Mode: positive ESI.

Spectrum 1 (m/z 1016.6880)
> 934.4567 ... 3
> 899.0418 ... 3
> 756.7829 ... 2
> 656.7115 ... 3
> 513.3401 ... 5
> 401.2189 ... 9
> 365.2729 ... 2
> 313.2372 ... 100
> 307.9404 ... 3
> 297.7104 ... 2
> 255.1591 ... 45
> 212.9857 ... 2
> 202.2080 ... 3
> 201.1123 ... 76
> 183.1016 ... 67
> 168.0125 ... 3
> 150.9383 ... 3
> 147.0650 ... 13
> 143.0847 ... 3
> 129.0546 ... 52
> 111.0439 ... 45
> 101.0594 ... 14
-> Small ions: 129.0546 C6H9O3+, 111.0439 C6H7O2+. No formula scored well. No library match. Retention 34.4 min.

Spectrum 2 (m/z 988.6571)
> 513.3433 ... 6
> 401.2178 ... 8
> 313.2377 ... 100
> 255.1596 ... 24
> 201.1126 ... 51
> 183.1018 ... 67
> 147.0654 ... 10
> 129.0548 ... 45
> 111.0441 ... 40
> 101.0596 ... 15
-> Best ion formula, uncertain: C52H94NO16+. Estimated probability 0.64. Retention 34.1 min.
Annotated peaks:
- 101.0596: C5H9O2+
- 111.0441: C6H7O2+
- 129.0548: C6H9O3+
- 147.0654: C6H11O4+
- 183.1018: C10H15O3+
- 201.1126: C10H17O4+
- 255.1596: C14H23O4+
- 313.2377: C18H33O4+
- 401.2178: C20H33O8+
- 513.3433: C28H49O8+

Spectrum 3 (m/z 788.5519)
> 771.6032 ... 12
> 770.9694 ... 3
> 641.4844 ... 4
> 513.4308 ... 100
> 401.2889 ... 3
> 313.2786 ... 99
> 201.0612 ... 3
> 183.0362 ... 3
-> Best ion formula, uncertain: C42H78NO12+. A better scan would help confirm this. Some main peaks are unassigned, so the spectrum may be mixed. Retention 33.6 min.

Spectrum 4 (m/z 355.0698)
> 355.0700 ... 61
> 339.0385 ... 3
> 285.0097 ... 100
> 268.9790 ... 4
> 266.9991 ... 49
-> Reads as siloxane background ion. Estimated probability 0.95. Retention 34.4 min.

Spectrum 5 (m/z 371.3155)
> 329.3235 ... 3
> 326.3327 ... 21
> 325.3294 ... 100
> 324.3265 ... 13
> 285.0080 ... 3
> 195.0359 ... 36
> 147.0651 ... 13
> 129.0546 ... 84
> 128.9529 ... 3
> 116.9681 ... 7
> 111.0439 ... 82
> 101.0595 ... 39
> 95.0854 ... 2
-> Ion formula C22H43O4+; adduct and structure open. A better scan would help confirm this. Estimated probability 0.97. Retention 33.4 min.
Annotated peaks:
- 101.0595: C5H9O2+
- 111.0439: C6H7O2+
- 129.0546: C6H9O3+
- 147.0651: C6H11O4+

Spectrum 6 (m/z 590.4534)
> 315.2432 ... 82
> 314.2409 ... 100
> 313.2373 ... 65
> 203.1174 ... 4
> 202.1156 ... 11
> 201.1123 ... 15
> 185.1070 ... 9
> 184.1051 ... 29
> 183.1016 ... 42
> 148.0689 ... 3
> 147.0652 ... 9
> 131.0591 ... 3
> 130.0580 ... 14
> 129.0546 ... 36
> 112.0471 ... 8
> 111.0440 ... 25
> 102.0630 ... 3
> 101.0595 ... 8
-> Small ions: 129.0546 C6H9O3+, 111.0440 C6H7O2+, 101.0595 C5H9O2+. No formula scored well. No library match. Retention 33.4 min.

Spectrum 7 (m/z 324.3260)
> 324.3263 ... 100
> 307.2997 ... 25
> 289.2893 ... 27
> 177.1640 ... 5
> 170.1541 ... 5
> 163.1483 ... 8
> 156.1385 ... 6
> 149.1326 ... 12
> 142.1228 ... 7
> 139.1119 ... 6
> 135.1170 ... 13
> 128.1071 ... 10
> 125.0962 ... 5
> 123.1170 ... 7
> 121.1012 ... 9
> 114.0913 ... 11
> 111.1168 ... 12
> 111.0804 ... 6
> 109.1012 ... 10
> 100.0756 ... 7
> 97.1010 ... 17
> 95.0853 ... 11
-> Likely formula C21H41NO ([M+H]+, ion C21H42NO+). Class: Fatty Acyls. Estimated probability 0.94. Retention 33.7 min.
Annotated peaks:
- 95.0853: C7H11+
- 97.1010: C7H13+
- 100.0756: C5H10NO+
- 109.1012: C8H13+
- 111.0804: C7H11O+
- 111.1168: C8H15+
- 114.0913: C6H12NO+
- 121.1012: C9H13+
- 123.1170: C9H15+
- 125.0962: C8H13O+ (loss of C13H29N)
- 128.1071: C7H14NO+ (loss of C14H28)
- 135.1170: C10H15+ (loss of C11H27NO)
- 139.1119: C9H15O+ (loss of C12H27N)
- 142.1228: C8H16NO+ (loss of C13H26)
- 149.1326: C11H17+ (loss of C10H25NO)
- 156.1385: C9H18NO+ (loss of C12H24)
- 163.1483: C12H19+ (loss of C9H23NO)
- 170.1541: C10H20NO+ (loss of C11H22)
- 177.1640: C13H21+ (loss of C8H21NO)
- 289.2893: C21H37+ (loss of H2O + NH3)
- 307.2997: C21H39O+ (loss of NH3)
- 324.3263: C21H42NO+ (precursor)

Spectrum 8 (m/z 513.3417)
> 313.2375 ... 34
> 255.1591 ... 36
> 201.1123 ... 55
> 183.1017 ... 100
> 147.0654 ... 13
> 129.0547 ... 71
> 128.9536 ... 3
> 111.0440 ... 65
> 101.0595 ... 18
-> Tentatively 1,8,17,24-tetraoxacyclodotriacontane-2,7,18,23-tetrone, O=C1CCCCC(=O)OCCCCCCCCOC(=O)CCCCC(=O)OCCCCCCCCO1 or a related isomer (C28H48O8, [M+H]+). Estimated probability 0.51. Retention 34.0 min.
Possible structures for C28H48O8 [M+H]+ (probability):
- 1,8,17,24-tetraoxacyclodotriacontane-2,7,18,23-tetrone, O=C1CCCCC(=O)OCCCCCCCCOC(=O)CCCCC(=O)OCCCCCCCCO1, p=0.10
- not listed, p=0.90
Annotated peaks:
- 101.0595: C5H9O2+
- 111.0440: C6H7O2+
- 129.0547: C6H9O3+
- 147.0654: C6H11O4+
- 183.1017: C10H15O3+
- 201.1123: C10H17O4+
- 255.1591: C14H23O4+
- 313.2375: C18H33O4+

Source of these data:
Source: Homo sapiens
Acquired on: LTQ Orbitrap Velos
Material: Calu-3 2B4 cells
Method: lipidomics, positive mode
Time: 12 hours
Treatment: icMERS-CoV infection
Project: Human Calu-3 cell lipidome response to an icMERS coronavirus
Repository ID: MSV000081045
